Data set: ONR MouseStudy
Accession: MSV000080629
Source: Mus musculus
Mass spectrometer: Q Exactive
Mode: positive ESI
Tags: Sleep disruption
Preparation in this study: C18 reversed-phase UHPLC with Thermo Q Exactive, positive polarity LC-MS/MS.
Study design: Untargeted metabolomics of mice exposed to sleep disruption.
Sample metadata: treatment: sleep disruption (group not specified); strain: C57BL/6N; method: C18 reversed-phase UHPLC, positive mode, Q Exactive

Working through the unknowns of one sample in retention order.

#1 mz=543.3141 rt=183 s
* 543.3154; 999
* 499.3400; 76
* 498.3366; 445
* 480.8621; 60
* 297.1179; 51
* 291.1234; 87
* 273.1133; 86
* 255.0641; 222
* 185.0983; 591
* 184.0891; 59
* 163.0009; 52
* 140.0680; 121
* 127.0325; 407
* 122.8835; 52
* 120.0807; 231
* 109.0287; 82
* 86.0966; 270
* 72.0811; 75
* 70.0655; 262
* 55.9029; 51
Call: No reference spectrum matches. Formula: undetermined. Low-mass fragments fit 120.0807 C8H10N+, 109.0287 C6H5O2+, 86.0966 C5H12N+, 72.0811 C4H10N+, 70.0655 C4H8N+. Often a marker: 120.0807 (phenylalanine immonium), 86.0966 (leucine or isoleucine immonium), 70.0655 (proline immonium); isomers are possible.

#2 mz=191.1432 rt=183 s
* 191.1428; 234 [precursor]
* 173.1328; 290 [C13H17+]
* 168.9778; 53
* 167.9770; 999
* 158.1084; 299 [C12H14+•]
* 154.9699; 73
* 149.1328; 175 [C11H17+]
* 149.0961; 66 [C10H13O+]
* 147.1170; 225 [C11H15+]
* 146.0599; 719
* 145.1013; 407 [C11H13+]
* 144.0932; 57
* 143.0854; 219 [C11H11+]
* 139.9817; 581
* 135.0800; 63 [C9H11O+]
* 133.1007; 49 [C10H13+]
* 133.0648; 393 [C9H9O+]
* 131.0855; 662 [C10H11+]
* 129.0695; 138 [C10H9+]
* 128.0192; 150
* 121.1014; 266 [C9H13+]
* 119.0856; 281 [C9H11+]
* 117.0700; 194 [C9H9+]
* 116.9663; 253
* 108.0888; 49
* 107.0855; 236 [C8H11+]
* 105.9629; 60
* 105.0698; 295 [C8H9+]
* 93.0698; 64 [C7H9+]
* 91.0542; 221 [C7H7+]
* 81.0700; 49 [C6H9+]
* 69.0703; 74 [C5H9+]
* 67.0546; 71 [C5H7+]
* 58.0657; 62
* 56.9653; 46
* 55.0548; 47 [C4H7+]
Call: The ion is C13H19O+.
Candidates, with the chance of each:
4-[(E)-but-2-enylidene]-3,5,5-trimethylcyclohex-2-en-1-one, CC=CC=C1C(C)=CC(=O)CC1(C)C as [M+H]+, p=8%
hydroxy-beta-ionone, CC(=O)C=CC1=C(C)CC(O)CC1(C)C as [M+H-H2O]+, p=6%
not listed, p=86%

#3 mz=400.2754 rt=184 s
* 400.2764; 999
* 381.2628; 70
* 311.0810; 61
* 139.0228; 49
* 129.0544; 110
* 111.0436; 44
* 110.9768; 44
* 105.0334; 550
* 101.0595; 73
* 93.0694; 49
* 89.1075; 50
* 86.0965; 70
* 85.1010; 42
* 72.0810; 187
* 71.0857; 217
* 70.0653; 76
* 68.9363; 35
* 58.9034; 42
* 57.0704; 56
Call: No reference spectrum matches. Formula: undetermined. Low-mass fragments fit 93.0694 C7H9+, 89.1075 C4H13N2+, 86.0965 C5H12N+, 85.1010 C6H13+, 72.0810 C4H10N+, 71.0857 C5H11+, 70.0653 C4H8N+, 57.0704 C4H9+.

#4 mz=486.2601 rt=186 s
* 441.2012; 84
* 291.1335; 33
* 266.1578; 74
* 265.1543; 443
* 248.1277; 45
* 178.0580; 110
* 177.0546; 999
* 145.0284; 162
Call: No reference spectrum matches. Formula candidates: C26H36N3O6+ 0.26.

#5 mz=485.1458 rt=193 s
* 441.2009; 47
* 265.1543; 177
* 256.0680; 161
* 255.0649; 999 [C15H11O4+]
* 177.0545; 515 [C10H9O3+]
* 145.0286; 64 [C9H5O2+]
* 140.0682; 61
Call: C25H25O10+; most likely C25H24O10 as [M+H]+. No structure assigned.
Candidates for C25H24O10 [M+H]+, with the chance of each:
CC=CC(=O)OCC1OC(Oc2ccc3c(=O)c(-c4ccc(O)cc4)coc3c2)C(O)C(O)C1O (in silico), p=21%
not listed, p=79%

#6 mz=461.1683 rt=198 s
* 461.1682; 999 [precursor]
* 268.0930; 106 [C14H15NNaO3+]
* 216.0633; 34
* 199.0367; 159 [C10H8NaO3+]
* 178.0580; 88
* 177.0546; 859 [C10H9O3+]
* 145.0288; 56 [C9H5O2+]
Call: C24H26N2NaO6+; most likely C24H26N2O6 as [M+Na]+. No structure assigned. Class: Cinnamic acids and derivatives.
Candidates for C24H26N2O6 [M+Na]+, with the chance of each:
COc1cc(C=CC(=O)NCC=CCNC(=O)C=Cc2ccc(O)c(OC)c2)ccc1O (in silico), p=10%
COc1cc(C=CC(=O)NC2CCC2NC(=O)C=Cc2ccc(O)c(OC)c2)ccc1O (in silico), p=5%
COc1ccc(C=CC(=O)NC2CC(NC(=O)C=Cc3ccc(OC)c(O)c3)C2)cc1O, p=4%
COc1cc(C=CC(=O)N2CCN(C(=O)C=Cc3ccc(O)c(OC)c3)CC2)ccc1O, p=3%
not listed, p=78%

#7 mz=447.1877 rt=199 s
* 447.1859; 524 [precursor]
* 151.0389; 31
* 138.0551; 999 [C7H8NO2+]
* 125.0959; 70 [C8H13O+]
* 97.1013; 34
* 69.0704; 36
Call: Best ion formula, uncertain: C24H28N2NaO5+. Another ion of the same compound would help confirm this.

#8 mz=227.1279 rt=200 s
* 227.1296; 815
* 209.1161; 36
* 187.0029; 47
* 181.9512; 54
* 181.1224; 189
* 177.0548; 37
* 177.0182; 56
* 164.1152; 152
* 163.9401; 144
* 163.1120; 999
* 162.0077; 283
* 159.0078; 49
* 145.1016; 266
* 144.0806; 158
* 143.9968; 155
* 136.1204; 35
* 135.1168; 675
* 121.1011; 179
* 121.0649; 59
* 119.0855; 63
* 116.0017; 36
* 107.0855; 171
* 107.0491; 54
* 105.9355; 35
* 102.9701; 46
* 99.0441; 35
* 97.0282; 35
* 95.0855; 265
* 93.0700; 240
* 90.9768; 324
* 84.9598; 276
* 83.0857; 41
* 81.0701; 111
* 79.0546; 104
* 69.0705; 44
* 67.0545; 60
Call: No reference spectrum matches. Formula: undetermined. Precursor loses CH2O2 to 181.1224, CH2O2 + H2O to 163.1120, C5H8O4 to 95.0855, C6H10O4 to 81.0701. Low-mass fragments fit 163.1120 C11H15O+, 144.0806 C10H10N+, 135.1168 C10H15+, 121.1011 C9H13+, 119.0855 C9H11+, 107.0855 C8H11+, 95.0855 C7H11+, 93.0700 C7H9+, 81.0701 C6H9+, 79.0546 C6H7+, 67.0545 C5H7+.

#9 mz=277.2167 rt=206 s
* 277.2167; 663 [precursor]
* 235.1686; 236 [C15H23O2+]
* 231.1763; 200
* 213.9217; 521
* 169.8056; 154
* 161.1323; 198 [C12H17+]
* 157.0497; 999
* 149.1326; 171 [C11H17+]
* 147.1167; 212 [C11H15+]
* 135.1163; 274 [C10H15+]
* 123.0808; 173 [C8H11O+]
* 121.1007; 166 [C9H13+]
* 107.0855; 255 [C8H11+]
* 105.0698; 164 [C8H9+]
* 95.0854; 174 [C7H11+]
* 93.0697; 345 [C7H9+]
* 81.0701; 526 [C6H9+]
* 71.8981; 125
* 69.0338; 186 [C4H5O+]
* 67.8992; 115
* 61.9275; 128
Call: The ion is C18H29O2+.

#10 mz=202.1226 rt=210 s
* 202.1226; 999 [precursor]
* 175.0952; 34
* 174.0914; 241 [C11H12NO+]
* 173.0836; 11
* 162.0068; 12
* 131.9739; 12
Call: C13H16NO+; most likely C13H15NO as [M+H]+. No structure assigned. A better scan would help confirm this.
Candidates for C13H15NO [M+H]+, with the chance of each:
4-ethoxy-3,8-dimethylquinoline, CCOc1c(C)cnc2c(C)cccc12, p=19%
6-ethoxy-2,4-dimethylquinoline, CCOc1ccc2nc(C)cc(C)c2c1, p=10%
2-ethoxy-4,8-dimethylquinoline, CCOc1cc(C)c2cccc(C)c2n1, p=3%
not listed, p=68%

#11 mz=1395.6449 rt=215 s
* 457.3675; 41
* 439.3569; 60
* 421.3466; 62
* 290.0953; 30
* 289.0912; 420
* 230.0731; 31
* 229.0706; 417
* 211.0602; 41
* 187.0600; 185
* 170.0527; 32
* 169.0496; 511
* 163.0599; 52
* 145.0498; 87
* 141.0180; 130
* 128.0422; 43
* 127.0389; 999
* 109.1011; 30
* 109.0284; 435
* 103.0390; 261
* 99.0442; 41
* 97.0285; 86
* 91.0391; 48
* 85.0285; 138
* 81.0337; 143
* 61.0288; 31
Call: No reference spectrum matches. Formula: undetermined. Low-mass fragments fit 103.0390 C4H7O3+, 85.0285 C4H5O2+, 81.0337 C5H5O+.

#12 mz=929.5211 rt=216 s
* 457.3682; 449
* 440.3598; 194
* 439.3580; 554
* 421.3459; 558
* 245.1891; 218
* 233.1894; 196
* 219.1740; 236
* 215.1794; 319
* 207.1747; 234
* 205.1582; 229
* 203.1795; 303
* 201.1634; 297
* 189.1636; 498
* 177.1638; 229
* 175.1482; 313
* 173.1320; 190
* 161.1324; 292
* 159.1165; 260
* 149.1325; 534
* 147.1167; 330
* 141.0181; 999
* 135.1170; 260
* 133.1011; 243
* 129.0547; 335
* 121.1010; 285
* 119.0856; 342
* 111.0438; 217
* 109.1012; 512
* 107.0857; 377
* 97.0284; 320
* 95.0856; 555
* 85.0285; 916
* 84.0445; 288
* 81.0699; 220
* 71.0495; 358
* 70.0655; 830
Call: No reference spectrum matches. Formula: undetermined. Low-mass fragments fit 173.1320 C13H17+, 161.1324 C12H17+, 159.1165 C12H15+, 149.1325 C11H17+, 147.1167 C11H15+, 135.1170 C10H15+, 133.1011 C10H13+, 121.1010 C9H13+, 119.0856 C9H11+, 109.1012 C8H13+, 107.0857 C8H11+, 95.0856 C7H11+, 85.0285 C4H5O2+, 84.0445 C4H6NO+, 81.0699 C6H9+, 71.0495 C4H7O+, 70.0655 C4H8N+. Often a marker: 84.0445 (glutamate or glutamine fragment), 70.0655 (proline immonium); isomers are possible.

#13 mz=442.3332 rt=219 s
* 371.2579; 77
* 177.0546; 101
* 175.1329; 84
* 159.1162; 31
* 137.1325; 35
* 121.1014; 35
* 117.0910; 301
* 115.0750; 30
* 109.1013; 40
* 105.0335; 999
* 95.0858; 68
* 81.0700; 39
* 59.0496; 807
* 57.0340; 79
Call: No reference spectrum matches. Formula candidates: C28H44NO3+ 0.55. Top candidate: [M+H]+ of C28H43NO3. Under C28H44NO3+: fragment formulas: 371.2579 C24H35O3+, 177.0546 C10H9O3+, 175.1329 C9H19O3+, 117.0910 C6H13O2+, 105.0335 C7H5O+, 95.0858 C7H11+, 59.0496 C3H7O+, 57.0340 C3H5O+.

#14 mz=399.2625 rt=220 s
* 399.2632; 999 [precursor]
* 336.2208; 33
* 173.9696; 28
* 154.0705; 30
* 147.0652; 48
* 129.0547; 48 [C6H9O3+]
* 111.0441; 35 [C6H7O2+]
* 101.0598; 44 [C5H9O2+]
* 94.0923; 35
* 91.9286; 33
* 71.0859; 54 [C5H11+]
* 67.0476; 31
Call: C22H36N2NaO3+; most likely C22H36N2O3 as [M+Na]+. No structure assigned. Another ion of the same compound would help confirm this.

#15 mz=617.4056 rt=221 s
* 423.3618; 139 [C30H47O+]
* 308.0893; 289 [C15H16O7+•]
* 293.2097; 466 [C18H29O3+]
* 233.1896; 288 [C16H25O+]
* 233.0602; 106 [C16H9O2+]
* 219.1736; 75 [C15H23O+]
* 215.1801; 99 [C16H23+]
* 211.1326; 114 [C12H19O3+]
* 191.1793; 298 [C14H23+]
* 189.1639; 247 [C14H21+]
* 179.0474; 444
* 177.1266; 86 [C12H17O+]
* 173.1176; 999 [C9H17O3+]
* 165.0911; 98 [C10H13O2+]
* 162.0219; 244
* 161.0960; 77 [C11H13O+]
* 155.1067; 305 [C9H15O2+]
* 151.1118; 109 [C10H15O+]
* 145.1015; 83 [C11H13+]
* 139.1118; 849 [C9H15O+]
* 137.0964; 92 [C9H13O+]
* 135.1161; 101 [C10H15+]
* 129.0647; 77
* 127.0387; 78 [C6H7O3+]
* 121.1011; 84 [C9H13+]
* 119.0854; 130 [C9H11+]
* 109.1011; 658 [C8H13+]
* 109.0282; 235 [C6H5O2+]
* 107.0854; 144 [C8H11+]
* 104.1072; 80
* 95.0854; 318 [C7H11+]
* 93.0701; 111 [C7H9+]
* 85.0285; 106 [C4H5O2+]
* 81.0701; 122 [C6H9+]
* 76.0217; 94
* 67.0545; 280 [C5H7+]
Call: Best ion formula, uncertain: C36H57O8+.

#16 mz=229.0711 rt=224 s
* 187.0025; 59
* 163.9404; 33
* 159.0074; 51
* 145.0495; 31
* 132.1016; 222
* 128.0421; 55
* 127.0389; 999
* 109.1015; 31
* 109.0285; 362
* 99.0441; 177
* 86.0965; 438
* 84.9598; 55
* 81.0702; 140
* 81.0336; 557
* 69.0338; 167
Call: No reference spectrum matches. Formula: undetermined. Low-mass fragments fit 81.0702 C6H9+, 69.0338 C4H5O+.
